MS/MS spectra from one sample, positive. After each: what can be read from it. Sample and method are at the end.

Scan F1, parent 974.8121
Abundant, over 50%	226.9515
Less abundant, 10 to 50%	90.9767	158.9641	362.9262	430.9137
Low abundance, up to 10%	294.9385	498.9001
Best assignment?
Likely salt cluster ion: C14H10O24F6Na13+. Confidence 0.88. Observed at 41 s.

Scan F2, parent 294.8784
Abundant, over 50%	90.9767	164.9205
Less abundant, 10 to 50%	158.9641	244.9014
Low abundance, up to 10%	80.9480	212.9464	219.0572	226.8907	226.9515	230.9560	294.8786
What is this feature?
Likely inorganic or metal-containing ion. Confidence 0.80. Observed at 46 s.

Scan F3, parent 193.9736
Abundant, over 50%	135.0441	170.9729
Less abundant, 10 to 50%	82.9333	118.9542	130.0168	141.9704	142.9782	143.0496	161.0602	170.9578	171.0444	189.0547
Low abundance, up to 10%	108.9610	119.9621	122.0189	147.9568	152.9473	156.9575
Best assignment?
Likely inorganic or metal-containing ion. This scan alone may not settle the call. Confidence 0.78. Observed at 46 s.

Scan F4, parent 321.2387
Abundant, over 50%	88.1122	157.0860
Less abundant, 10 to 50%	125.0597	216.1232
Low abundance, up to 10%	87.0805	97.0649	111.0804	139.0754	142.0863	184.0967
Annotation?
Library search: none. Formula candidates: C15H33N2O5+ 0.17. Low-mass fragments fit 157.0860 C8H13O3+, 88.1122 C5H14N+. Observed at 71 s.

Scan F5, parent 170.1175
Abundant, over 50%	170.1175 [C9H16NO2+ (precursor)]
Less abundant, 10 to 50%	111.0804 [C7H11O+ loss of C2H5NO]	129.0658	152.1069 [C9H14NO+ loss of H2O]	153.0910 [C9H13O2+ loss of NH3]
Low abundance, up to 10%	93.0699 [C7H9+ loss of C2H7NO2]	95.0490 [C6H7O+ loss of C3H9NO]	101.0708	110.0600 [C6H8NO+ loss of C3H8O]	110.0964 [C7H12N+ loss of C2H4O2]	112.0756 [C6H10NO+ loss of C3H6O]	125.0961 [C8H13O+ loss of CH3NO]	128.0705 [C6H10NO2+ loss of C3H6]	128.1070 [C7H14NO+ loss of C2H2O]	134.0960 [C9H12N+ loss of 2 H2O]	135.0805 [C9H11O+ loss of H2O + NH3]	146.9817	152.0700
Annotation?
Likely formula C9H15NO2 ([M+H]+, ion C9H16NO2+). Confidence 0.83. Observed at 89 s.

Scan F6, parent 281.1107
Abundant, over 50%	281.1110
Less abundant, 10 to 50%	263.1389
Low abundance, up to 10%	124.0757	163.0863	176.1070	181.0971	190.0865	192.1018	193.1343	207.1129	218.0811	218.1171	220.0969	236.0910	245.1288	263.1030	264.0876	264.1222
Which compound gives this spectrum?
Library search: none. No formula scored well. Low-mass fragments fit 124.0757 C7H10NO+. Observed at 137 s.

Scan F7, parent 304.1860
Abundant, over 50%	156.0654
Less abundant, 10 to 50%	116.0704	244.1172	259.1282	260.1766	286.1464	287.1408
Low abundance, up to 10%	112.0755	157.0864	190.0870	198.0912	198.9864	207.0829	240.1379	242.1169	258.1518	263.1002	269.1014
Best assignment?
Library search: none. Formula candidates: C13H26N3O5+ 0.13. Mass differences fit C2H7N to 259.1282. Low-mass fragments fit 157.0864 C8H13O3+, 156.0654 C7H10NO3+, 116.0704 C5H10NO2+, 112.0755 C6H10NO+. Observed at 137 s.

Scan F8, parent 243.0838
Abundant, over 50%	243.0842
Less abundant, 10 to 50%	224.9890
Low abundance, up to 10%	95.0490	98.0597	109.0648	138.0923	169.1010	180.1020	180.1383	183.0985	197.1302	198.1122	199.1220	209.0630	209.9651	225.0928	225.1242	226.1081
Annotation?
Best ion formula, uncertain: C9H16NaO6+. Another ion of the same compound would help confirm this. Observed at 153 s.

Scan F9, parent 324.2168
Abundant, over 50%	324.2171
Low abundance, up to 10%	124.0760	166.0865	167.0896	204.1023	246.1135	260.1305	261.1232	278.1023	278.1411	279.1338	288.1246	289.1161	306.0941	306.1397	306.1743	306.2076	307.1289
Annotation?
Best ion formula, uncertain: C18H30NO4+. Observed at 165 s.

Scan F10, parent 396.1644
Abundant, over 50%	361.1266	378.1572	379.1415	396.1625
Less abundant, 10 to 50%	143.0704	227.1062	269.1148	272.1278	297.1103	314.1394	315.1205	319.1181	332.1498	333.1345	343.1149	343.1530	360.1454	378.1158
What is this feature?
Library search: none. No formula scored well. Mass differences fit H2O + NH3 to 361.1266. Low-mass fragments fit 143.0704 C7H11O3+. Observed at 216 s.

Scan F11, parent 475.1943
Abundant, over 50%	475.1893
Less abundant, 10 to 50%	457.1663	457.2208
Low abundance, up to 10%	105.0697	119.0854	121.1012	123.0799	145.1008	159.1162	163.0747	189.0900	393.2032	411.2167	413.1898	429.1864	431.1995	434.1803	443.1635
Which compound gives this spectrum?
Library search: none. No formula scored well. Low-mass fragments fit 145.1008 C11H13+, 121.1012 C9H13+, 119.0854 C9H11+, 105.0697 C8H9+. Observed at 427 s.

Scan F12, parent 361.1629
Abundant, over 50%	361.1628 [C20H25O6+ (precursor)]
Less abundant, 10 to 50%	315.1589 [C19H23O4+ loss of CH2O2]	343.1533 [C20H23O5+ loss of H2O]
Low abundance, up to 10%	145.1012 [C11H13+]	185.1328 [C14H17+]	209.1323 [C16H17+]	223.1480 [C17H19+]	255.1374 [C17H19O2+]	269.1534 [C18H21O2+ loss of C2H4O4]	287.1638 [C18H23O3+ loss of C2H2O3]	297.1485 [C19H21O3+ loss of CH2O2 + H2O]	297.1850	299.1637 [C19H23O3+ loss of CH2O3]	301.1437 [C18H21O4+ loss of C2H4O2]	301.1799	315.1956	325.1436 [C20H21O4+ loss of 2 H2O]	343.1906
Best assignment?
Likely formula C20H24O6 ([M+H]+, ion C20H25O6+). Confidence 0.86. Observed at 433 s.

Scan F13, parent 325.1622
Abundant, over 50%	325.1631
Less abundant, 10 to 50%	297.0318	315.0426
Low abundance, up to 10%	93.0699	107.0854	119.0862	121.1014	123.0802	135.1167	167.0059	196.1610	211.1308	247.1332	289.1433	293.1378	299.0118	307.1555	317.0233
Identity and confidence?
Best ion formula, uncertain: C15H26NaO6+. The call may need more than this one scan. Observed at 488 s.

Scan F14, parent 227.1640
Abundant, over 50%	90.9766	111.0440 [C6H7O2+]	181.1221 [C11H17O2+ loss of C2H6O]
Less abundant, 10 to 50%	125.0595 [C7H9O2+]	135.1166 [C10H15+ loss of C3H8O3]	145.1011 [C11H13+ loss of C2H10O3]	163.1116 [C11H15O+ loss of C2H8O2]
Low abundance, up to 10%	81.0699	85.0648	93.0698 [C7H9+]	95.0854 [C7H11+]	100.1120	107.0853 [C8H11+]	109.1011 [C8H13+]	135.0802	153.1272 [C10H17O+ loss of C3H6O2]	158.9638	186.1850
Annotation?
Likely formula C13H22O3 ([M+H]+, ion C13H23O3+). Confidence 0.90. Observed at 612 s.

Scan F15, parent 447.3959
Abundant, over 50%	82.9894 [H4O3P+]	85.1013 [C6H13+]
Less abundant, 10 to 50%	99.1168 [C7H15+]
Low abundance, up to 10%	113.1329	184.8856	259.8623	276.1530
Identity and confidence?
Best ion formula, uncertain: C26H56O3P+. Confidence 0.56. Observed at 651 s.
Possible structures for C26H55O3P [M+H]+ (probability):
  ditridecyl hydrogen phosphite, CCCCCCCCCCCCCOP(O)OCCCCCCCCCCCCC, p=0.21
  didodecyl ethyl phosphite, CCCCCCCCCCCCOP(OCC)OCCCCCCCCCCCC, p=0.07
  not listed, p=0.72

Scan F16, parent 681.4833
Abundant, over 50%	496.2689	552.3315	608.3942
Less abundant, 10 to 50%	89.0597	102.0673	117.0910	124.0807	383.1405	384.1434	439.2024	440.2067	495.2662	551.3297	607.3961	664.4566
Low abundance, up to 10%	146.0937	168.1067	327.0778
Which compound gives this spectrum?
Best ion formula, uncertain: C42H67NO4P+. The selected precursor is its M+1 isotope peak. Observed at 677 s.

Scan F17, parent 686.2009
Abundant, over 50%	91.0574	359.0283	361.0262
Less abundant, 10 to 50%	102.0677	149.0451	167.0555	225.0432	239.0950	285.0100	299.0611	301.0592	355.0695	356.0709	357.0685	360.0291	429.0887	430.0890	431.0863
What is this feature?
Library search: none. No formula scored well. Observed at 743 s.

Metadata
Source given for the study: environmental samples
MS platform: Q Exactive
Method: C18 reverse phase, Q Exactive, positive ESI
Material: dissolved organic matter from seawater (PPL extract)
Extract: solid phase extraction (PPL), methanol
Study: Lab ETNP 2017 and 2018
